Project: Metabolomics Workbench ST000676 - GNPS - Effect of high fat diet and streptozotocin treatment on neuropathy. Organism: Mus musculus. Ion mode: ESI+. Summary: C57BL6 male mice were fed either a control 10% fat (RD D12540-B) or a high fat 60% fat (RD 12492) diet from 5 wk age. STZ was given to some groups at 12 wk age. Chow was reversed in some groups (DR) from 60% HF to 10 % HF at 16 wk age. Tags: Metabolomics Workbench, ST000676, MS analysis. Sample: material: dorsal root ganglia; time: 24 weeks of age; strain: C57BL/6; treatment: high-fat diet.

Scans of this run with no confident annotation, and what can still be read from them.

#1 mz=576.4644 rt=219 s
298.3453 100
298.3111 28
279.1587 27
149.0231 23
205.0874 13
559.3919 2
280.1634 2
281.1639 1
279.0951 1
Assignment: Formula candidates: C32H66NO5S+ (88% of fragment height).

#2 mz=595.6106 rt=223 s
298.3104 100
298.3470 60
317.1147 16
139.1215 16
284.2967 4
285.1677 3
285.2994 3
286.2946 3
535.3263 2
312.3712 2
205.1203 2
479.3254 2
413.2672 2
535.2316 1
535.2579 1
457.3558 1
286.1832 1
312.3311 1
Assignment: Possibly a dimer of the ion at 298.3104. Formula candidates: C38H79N2O2+ (38% of fragment height).

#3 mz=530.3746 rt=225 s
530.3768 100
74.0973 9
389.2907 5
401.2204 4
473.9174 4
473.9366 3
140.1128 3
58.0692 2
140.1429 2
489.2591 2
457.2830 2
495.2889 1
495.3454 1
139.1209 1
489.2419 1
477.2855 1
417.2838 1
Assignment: By mass alone: 140.1429 C9H18N+, 74.0973 C4H12N+.
